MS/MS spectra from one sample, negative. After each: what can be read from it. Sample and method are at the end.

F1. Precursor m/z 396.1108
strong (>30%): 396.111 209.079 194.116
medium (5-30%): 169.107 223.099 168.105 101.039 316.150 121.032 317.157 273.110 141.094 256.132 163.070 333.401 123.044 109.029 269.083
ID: No confident formula. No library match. tR 261 s. Collision energy 15.

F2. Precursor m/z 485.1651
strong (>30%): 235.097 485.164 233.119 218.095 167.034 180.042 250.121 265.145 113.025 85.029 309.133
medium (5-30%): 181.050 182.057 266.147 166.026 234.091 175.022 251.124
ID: Likely formula C22H30O12 ([M-H]-, ion C22H29O12-). tR 263 s. Collision energy 15.
Peaks: 85.029 C4H5O2-; 113.025 C5H5O3-; 167.034 C8H7O4-; 181.050 C9H9O4-; 233.119 C14H17O3-; 235.097 C13H15O4-; 265.145 C15H21O4-; 309.133 C16H21O6-; 485.164 precursor

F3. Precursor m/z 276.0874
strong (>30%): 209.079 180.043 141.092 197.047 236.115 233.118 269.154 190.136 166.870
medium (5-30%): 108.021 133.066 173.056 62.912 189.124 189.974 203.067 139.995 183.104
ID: Tentative composition C14H14NO5-. A better scan would help confirm this. Much of the strong signal is not assigned to this ion. tR 265 s. Collision energy 15.

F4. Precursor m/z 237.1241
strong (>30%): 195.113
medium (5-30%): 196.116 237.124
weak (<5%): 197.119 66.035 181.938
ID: Likely formula C12H18N2O3 ([M-H]-, ion C12H17N2O3-). Class: Carboxylic acids and derivatives. tR 266 s. Collision energy 15.
Peaks: 66.035 C4H4N-; 195.113 C10H15N2O2- (loss of C2H2O); 237.124 precursor
Ranked candidates for C12H18N2O3 [M-H]-: CC(=O)NC(CCCCn1cccc1)C(=O)O (in silico): 20%; none of these: 80%

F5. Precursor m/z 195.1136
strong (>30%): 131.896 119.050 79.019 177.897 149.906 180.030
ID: Tentative composition C10H15N2O2-. May be an in-source fragment. Much of the strong signal is not assigned to this ion. tR 269 s. Collision energy 15.

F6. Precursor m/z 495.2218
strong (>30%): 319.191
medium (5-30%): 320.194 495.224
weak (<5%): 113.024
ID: Likely formula C25H36O10 ([M-H]-, ion C25H35O10-). tR 274 s. Collision energy 15.
Peaks: 113.024 C5H5O3-; 319.191 C19H27O4-; 495.224 precursor

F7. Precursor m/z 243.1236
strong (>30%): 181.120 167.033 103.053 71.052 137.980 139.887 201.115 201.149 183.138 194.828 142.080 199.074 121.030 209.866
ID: Tentative composition C12H19O5-. A better scan would help confirm this. Much of the strong signal is not assigned to this ion. tR 277 s. Collision energy 15.

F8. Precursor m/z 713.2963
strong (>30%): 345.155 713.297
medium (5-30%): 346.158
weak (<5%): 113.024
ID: Candidate ion formulas, none certain: C29H49N2O18-, score 0.44; C31H54O14PS-, score 0.17. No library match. tR 281 s. Collision energy 15.

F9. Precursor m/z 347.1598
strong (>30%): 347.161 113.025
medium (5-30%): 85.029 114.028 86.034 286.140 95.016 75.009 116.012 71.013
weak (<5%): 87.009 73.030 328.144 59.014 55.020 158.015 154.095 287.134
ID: No confident formula. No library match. tR 281 s. Collision energy 15.

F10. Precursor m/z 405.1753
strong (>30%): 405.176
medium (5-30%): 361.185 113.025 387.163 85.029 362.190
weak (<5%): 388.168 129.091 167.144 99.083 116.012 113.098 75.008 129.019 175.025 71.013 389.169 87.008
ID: Tentative composition C18H29O10-. tR 283 s. Collision energy 15.
Peaks: 71.013 C3H3O2-; 75.008 C2H3O3-; 85.029 C4H5O2-; 87.008 C3H3O3-; 99.083 C6H11O-; 113.025 C5H5O3-; 113.098 C7H13O-; 129.019 C5H5O4-; 167.144 C11H19O-; 175.025 C6H7O6-; 361.185 C17H29O8- (loss of CO2); 387.163 C18H27O9- (loss of H2O); 405.176 precursor

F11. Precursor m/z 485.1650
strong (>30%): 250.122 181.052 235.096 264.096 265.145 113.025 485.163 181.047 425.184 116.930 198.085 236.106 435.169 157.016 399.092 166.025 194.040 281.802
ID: Tentative composition C22H29O12-. A better scan would help confirm this. tR 285 s. Collision energy 15.

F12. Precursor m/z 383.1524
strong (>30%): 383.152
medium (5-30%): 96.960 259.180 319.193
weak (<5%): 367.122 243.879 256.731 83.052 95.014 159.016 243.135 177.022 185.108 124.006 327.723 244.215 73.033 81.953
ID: Likely formula C19H28O6S ([M-H]-, ion C19H27O6S-). Class: Steroids and steroid derivatives. A better scan would help confirm this. tR 288 s. Collision energy 15.
Peaks: 95.014 C5H3O2-; 96.960 HO4S-; 177.022 C6H9O4S-; 319.193 C19H27O4- (loss of O2S); 367.122 C18H23O6S- (loss of CH4); 383.152 precursor
Ranked candidates for C19H28O6S [M-H]-: 3beta-sulfooxy-16alpha-hydroxy-androst-5-en-17-one, CC12CCC3C(CC=C4CC(OS(=O)(=O)O)CCC43C)C1CC(O)C2=O: 20%; CC12CCC3C(C(O)C=C4CC(OS(=O)(=O)O)CCC43C)C1CCC2=O: 6%; CC12CCC3C(CC=C4CC(O)(OS(=O)(=O)O)CCC43C)C1CCC2=O: 5%; 11-ketoetiocholanolone sulfate, CC12CC(=O)C3C(CCC4CC(OS(=O)(=O)O)CCC43C)C1CCC2=O: 5%; 19-hydroxy-17-oxoandrost-5-en-3-yl sulfuric acid, CC12CCC3C(CC=C4CC(OS(=O)(=O)O)CCC43CO)C1CCC2=O: 4%; none of these: 60%

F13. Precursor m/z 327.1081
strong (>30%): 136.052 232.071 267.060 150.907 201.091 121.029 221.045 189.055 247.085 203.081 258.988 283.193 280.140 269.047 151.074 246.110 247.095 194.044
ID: Tentative composition C15H19O8-. Much of the strong signal is not assigned to this ion. tR 290 s. Collision energy 15.

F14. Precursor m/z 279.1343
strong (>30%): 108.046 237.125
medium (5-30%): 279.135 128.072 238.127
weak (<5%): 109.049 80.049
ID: Mass differences fit C2H2O to 237.125. Candidate ion formulas, none certain: C14H19N2O4-, score 0.67. The first would be C14H20N2O4 as [M-H]-. If C14H19N2O4-: assigned ions: 237.125 C12H17N2O3-, 128.072 C6H10NO2-, 108.046 C6H6NO-. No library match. tR 291 s. Collision energy 15.

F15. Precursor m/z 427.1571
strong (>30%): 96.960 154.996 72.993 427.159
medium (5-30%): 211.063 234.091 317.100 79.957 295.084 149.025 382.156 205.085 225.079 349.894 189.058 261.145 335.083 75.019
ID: Tentative composition C18H28NaO10-. This ion alone may not settle the call. tR 292 s. Collision energy 15.

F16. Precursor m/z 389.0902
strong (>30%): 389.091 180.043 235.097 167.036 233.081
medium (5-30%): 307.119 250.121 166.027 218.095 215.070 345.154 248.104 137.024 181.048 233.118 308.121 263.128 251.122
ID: Likely formula C16H22O9S ([M-H]-, ion C16H21O9S-). tR 296 s. Collision energy 15.
Peaks: 137.024 C7H5O3-; 167.036 C8H7O4-; 215.070 C13H11O3-; 233.081 C13H13O4-; 233.118 C14H17O3-; 235.097 C13H15O4-; 263.128 C15H19O4-; 307.119 C16H19O6- (loss of H2O3S); 389.091 precursor
Ranked candidates for C16H22O9S [M-H]-: COc1c(O)c(C)c(CC=C(C)CCC(=O)O)c(OS(=O)(=O)O)c1OC: 10%; none of these: 90%

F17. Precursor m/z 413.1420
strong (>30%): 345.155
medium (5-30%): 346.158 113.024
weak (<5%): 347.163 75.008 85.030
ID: Tentative composition C17H26NaO10-. This ion alone may not settle the call. tR 297 s. Collision energy 15.
Peaks: 113.024 C5H5O3-

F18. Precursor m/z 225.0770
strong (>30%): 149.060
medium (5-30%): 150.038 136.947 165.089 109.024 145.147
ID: Tentative composition C11H13O5-. tR 306 s. Collision energy 15.
Peaks: 149.060 C9H9O2- (loss of C2H4O3)

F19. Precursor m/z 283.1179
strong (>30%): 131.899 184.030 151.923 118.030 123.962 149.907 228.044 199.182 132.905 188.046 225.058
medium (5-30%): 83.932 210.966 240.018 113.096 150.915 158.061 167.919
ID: Tentative composition C14H19O6-. A better scan would help confirm this. Much of the strong signal is not assigned to this ion. tR 309 s. Collision energy 15.

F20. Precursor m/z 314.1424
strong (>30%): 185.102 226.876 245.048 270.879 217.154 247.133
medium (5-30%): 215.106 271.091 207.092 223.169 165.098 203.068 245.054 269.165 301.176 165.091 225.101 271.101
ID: Likely formula C15H25NO4S ([M-H]-, ion C15H24NO4S-). A better scan would help confirm this. tR 309 s. Collision energy 15.
Peaks: 165.091 C10H13O2-; 185.102 C10H17OS-; 215.106 C14H15O2- (loss of CH9NO2S); 223.169 C14H23O2- (loss of CHNO2S); 247.133 C15H19O3- (loss of H5NOS); 271.101 C13H19O4S- (loss of C2H5N)

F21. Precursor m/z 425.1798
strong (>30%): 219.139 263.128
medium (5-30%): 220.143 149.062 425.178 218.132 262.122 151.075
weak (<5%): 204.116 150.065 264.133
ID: Likely formula C21H30O9 ([M-H]-, ion C21H29O9-). tR 311 s. Collision energy 15.
Peaks: 149.062 C9H9O2-; 219.139 C14H19O2-; 263.128 C15H19O4-; 425.178 precursor
Ranked candidates for C21H30O9 [M-H]-: gamma-CEHC Glc, Cc1c(OC2OC(CO)C(O)C(O)C2O)cc2c(c1C)OC(C)(CCC(=O)O)CC2: 44%; none of these: 56%

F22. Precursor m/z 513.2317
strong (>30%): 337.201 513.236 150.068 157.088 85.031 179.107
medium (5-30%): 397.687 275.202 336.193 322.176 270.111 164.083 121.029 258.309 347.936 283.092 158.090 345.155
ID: Mass differences fit C6H8O6 to 337.201. No confident formula. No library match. tR 311 s. Collision energy 15.

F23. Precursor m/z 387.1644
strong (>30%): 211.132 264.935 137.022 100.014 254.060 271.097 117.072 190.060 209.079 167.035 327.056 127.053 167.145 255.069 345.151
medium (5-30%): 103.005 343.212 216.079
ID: Tentative composition C18H27O9-. A better scan would help confirm this. Much of the strong signal is not assigned to this ion. tR 312 s. Collision energy 15.

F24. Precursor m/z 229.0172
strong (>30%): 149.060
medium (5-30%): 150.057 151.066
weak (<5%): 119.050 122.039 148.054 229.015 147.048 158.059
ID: Likely formula C9H10O5S ([M-H]-, ion C9H9O5S-). A better scan would help confirm this. tR 313 s. Collision energy 15.
Peaks: 119.050 C8H7O-; 149.060 C9H9O2- (loss of SO3); 229.015 precursor
Ranked candidates for C9H10O5S [M-H]-: [2-hydroxy-5-(prop-2-en-1-yl)phenyl]oxidanesulfonic acid, C=CCc1ccc(O)c(OS(=O)(=O)O)c1: 13%; 4-allylpyrocatechol sulfate, C=CCc1ccc(OS(=O)(=O)O)c(O)c1: 6%; none of these: 81%

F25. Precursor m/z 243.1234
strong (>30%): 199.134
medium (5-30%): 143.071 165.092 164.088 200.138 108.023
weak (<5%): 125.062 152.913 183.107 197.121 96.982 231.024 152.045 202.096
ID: Likely formula C12H20O5 ([M-H]-, ion C12H19O5-). A better scan would help confirm this. tR 315 s. Collision energy 15.
Peaks: 125.062 C7H9O2-; 143.071 C7H11O3-; 165.092 C10H13O2- (loss of C2H6O3); 199.134 C11H19O3- (loss of CO2)
Ranked candidates for C12H20O5 [M-H]-: 6-[5-(carboxymethyl)oxolan-2-yl]hexanoic acid, O=C(O)CCCCCC1CCC(CC(=O)O)O1: 27%; none of these: 73%

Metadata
MS platform: Waters SYNAPT G2-S
